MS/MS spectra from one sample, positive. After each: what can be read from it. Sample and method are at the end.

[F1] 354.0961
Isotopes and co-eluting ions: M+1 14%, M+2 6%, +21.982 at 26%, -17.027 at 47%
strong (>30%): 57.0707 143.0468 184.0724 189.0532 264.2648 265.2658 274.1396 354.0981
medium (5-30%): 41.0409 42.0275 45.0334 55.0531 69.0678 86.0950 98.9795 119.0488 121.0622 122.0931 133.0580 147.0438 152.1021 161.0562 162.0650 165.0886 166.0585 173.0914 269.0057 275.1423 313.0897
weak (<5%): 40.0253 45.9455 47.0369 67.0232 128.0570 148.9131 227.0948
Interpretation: Neutral losses: SO3 to 274.1396. By mass alone: 86.0950 C5H12N+, 69.0678 C5H9+, 57.0707 C4H9+, 55.0531 C4H7+, 45.0334 C2H5O+. No formula scored well. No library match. Retention 14.1 min. Energy setting: 20.

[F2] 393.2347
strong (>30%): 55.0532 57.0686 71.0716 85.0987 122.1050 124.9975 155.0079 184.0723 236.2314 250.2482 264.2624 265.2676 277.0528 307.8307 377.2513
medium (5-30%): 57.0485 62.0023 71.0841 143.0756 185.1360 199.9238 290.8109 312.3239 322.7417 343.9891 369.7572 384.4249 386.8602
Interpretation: By mass alone: 71.0841 C5H11+, 57.0686 C4H9+, 55.0532 C4H7+. No formula scored well. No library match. The spectrum may be mixed. Retention 14.1 min. Energy setting: 20.

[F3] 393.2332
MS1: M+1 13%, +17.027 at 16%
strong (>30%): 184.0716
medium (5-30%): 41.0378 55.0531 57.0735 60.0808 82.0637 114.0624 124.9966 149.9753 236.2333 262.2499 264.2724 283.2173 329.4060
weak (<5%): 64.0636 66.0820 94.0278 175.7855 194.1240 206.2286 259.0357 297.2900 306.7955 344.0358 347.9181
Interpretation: By mass alone: 60.0808 C3H10N+, 55.0531 C4H7+, 41.0378 C3H5+. No formula scored well. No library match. Retention 14.1 min. Energy setting: 20.

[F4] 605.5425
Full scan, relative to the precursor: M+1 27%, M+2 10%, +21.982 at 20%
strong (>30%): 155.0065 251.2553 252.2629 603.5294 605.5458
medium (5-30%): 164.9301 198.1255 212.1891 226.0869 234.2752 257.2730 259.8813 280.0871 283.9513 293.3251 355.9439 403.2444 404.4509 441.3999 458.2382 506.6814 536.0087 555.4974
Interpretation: The ion is C39H73O4+. This scan alone may not settle the call. Much of the strong signal is not assigned to this ion. Retention 14.1 min. Energy setting: 20.

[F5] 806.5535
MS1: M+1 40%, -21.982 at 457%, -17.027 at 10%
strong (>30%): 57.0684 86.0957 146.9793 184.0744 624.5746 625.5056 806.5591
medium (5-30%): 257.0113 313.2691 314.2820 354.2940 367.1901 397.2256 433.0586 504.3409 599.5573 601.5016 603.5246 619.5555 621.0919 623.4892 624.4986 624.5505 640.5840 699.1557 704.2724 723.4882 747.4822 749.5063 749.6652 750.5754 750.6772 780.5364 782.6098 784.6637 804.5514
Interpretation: Neutral losses: C3H9N to 747.4822. By mass alone: 86.0957 C5H12N+, 57.0684 C4H9+. No formula scored well. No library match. Retention 14.1 min. Energy setting: 20.

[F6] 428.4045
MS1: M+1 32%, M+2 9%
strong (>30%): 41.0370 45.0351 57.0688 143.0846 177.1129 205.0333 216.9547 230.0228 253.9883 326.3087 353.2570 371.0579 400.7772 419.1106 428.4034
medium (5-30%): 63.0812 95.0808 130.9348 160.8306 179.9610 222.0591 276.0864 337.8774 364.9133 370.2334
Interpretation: By mass alone: 57.0688 C4H9+, 45.0351 C2H5O+, 41.0370 C3H5+. No formula scored well. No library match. Retention 14.1 min. Energy setting: 20.

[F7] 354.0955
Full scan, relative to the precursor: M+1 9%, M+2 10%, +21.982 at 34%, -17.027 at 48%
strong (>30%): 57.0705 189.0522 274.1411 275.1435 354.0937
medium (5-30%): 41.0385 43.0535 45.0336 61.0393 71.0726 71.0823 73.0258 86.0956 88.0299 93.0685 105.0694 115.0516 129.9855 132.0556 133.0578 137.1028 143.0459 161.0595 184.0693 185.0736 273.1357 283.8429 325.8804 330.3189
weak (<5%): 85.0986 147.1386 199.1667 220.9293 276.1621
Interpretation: Neutral losses: SO3 to 274.1411. By mass alone: 86.0956 C5H12N+, 57.0705 C4H9+, 45.0336 C2H5O+, 43.0535 C3H7+, 41.0385 C3H5+. Possible markers: 86.0956 (leucine or isoleucine immonium). Ranked ion formulas (unconfirmed): C11H20N3O8S+ (85% of fragment height). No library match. Retention 14.1 min. Energy setting: 20.

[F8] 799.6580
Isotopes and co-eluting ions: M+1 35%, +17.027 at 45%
strong (>30%): 184.0710 [C5H15NO4P+]
medium (5-30%): 234.2011 725.5461 737.0161 799.6602 [C46H92N2O6P+ (precursor)]
weak (<5%): 124.9949 184.0986 185.0759 194.9988 210.9980 340.2854 592.5315 613.5692 625.5544 685.5541 686.6067 688.5565 710.3218 726.5514 760.5709 784.5667 787.6612 792.5327 797.6274
Interpretation: Probably SM 41:2;O2, C46H91N2O6P, as [M+H]+. Retention 14.0 min. Energy setting: 20.

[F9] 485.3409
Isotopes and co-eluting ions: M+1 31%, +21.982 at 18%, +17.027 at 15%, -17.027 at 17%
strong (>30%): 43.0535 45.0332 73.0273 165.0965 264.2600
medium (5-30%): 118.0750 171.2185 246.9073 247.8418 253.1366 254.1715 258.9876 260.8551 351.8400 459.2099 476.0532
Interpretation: By mass alone: 73.0273 C3H5O2+, 45.0332 C2H5O+, 43.0535 C3H7+. No formula scored well. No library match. Retention 14.1 min. Energy setting: 20.

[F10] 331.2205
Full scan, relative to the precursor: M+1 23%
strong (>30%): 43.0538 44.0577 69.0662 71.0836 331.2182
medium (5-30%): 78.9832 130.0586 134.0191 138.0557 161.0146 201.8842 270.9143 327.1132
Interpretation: By mass alone: 71.0836 C5H11+, 43.0538 C3H7+. No formula scored well. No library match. Retention 14.1 min. Energy setting: 20.

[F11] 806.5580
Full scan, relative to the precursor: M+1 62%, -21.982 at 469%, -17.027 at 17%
strong (>30%): 146.9785 184.0721 [C5H15NO4P+] 806.5599 [C46H81NO8P+ (precursor)]
medium (5-30%): 53.0376 [C4H5+] 86.0959 [C5H12N+] 124.1324 206.0527 263.2312 265.2500 [C18H33O+] 478.3287 [C24H49NO6P+] 521.2615 [C28H42O7P+] 523.0778 549.2023 562.0728 599.4921 602.5250 603.5273 619.5529 622.5442 623.4857 625.4865 625.5134 643.3707 648.3843 723.5314 [C42H76O7P+ loss of C4H5NO] 746.4683 747.0048 747.4854 [C43H72O8P+ loss of C3H9N] 747.9778 748.4790 [C42H71NO8P+ loss of C4H10] 748.5530 [C44H79NO6P+ loss of C2H2O2] 782.5658 785.3080 787.5053 804.5010 804.5400
Interpretation: The ion is C46H81NO8P+. This scan alone may not settle the call. Retention 14.1 min. Energy setting: 20.

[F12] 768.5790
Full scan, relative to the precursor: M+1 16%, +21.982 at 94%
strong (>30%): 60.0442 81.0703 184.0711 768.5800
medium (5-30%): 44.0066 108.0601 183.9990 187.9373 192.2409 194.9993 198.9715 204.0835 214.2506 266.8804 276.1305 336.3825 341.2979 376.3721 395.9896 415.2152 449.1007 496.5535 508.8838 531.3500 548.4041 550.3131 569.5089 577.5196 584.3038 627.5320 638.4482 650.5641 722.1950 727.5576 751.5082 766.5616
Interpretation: By mass alone: 81.0703 C6H9+, 60.0442 C2H6NO+. No formula scored well. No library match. Retention 14.1 min. Energy setting: 20.

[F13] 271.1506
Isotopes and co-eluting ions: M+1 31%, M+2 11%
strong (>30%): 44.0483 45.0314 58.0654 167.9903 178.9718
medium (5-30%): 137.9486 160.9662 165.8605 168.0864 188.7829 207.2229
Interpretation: By mass alone: 58.0654 C3H8N+, 45.0314 C2H5O+, 44.0483 C2H6N+. No formula scored well. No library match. Retention 14.1 min. Energy setting: 20.

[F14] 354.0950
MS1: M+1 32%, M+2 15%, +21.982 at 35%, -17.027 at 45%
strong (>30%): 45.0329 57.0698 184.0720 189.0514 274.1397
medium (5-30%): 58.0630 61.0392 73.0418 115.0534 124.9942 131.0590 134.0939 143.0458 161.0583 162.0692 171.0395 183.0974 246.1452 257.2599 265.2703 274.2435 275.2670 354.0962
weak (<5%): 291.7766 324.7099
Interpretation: Neutral losses: SO3 to 274.1397. By mass alone: 58.0630 C3H8N+, 57.0698 C4H9+, 45.0329 C2H5O+. No formula scored well. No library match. Retention 14.1 min. Energy setting: 20.

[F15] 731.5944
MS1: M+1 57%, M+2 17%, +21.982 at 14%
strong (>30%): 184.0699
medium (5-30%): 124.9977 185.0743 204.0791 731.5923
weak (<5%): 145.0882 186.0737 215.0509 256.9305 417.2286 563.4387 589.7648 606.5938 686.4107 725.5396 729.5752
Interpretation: Tentative composition C41H84N2O6P+. This scan alone may not settle the call. Retention 14.1 min. Energy setting: 20.

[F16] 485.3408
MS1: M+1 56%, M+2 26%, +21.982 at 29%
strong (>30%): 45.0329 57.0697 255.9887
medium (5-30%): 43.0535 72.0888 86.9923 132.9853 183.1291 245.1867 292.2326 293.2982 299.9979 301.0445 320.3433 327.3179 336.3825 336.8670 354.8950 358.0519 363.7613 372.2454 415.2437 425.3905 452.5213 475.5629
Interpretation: By mass alone: 57.0697 C4H9+, 45.0329 C2H5O+, 43.0535 C3H7+. No formula scored well. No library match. Retention 14.1 min. Energy setting: 20.

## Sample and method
Species: Homo sapiens
Acquired on: Bruker TIMS tof MS
Run details: material: urine; extract: FASP filtrate; sample source: Urine; chromatography: Reversed phase; Bruker Intensity Solo 1.8 C18-2 (2.1 × 100 mm 1.8 μm 90 Å); factor: Metabolite peak Area
Study: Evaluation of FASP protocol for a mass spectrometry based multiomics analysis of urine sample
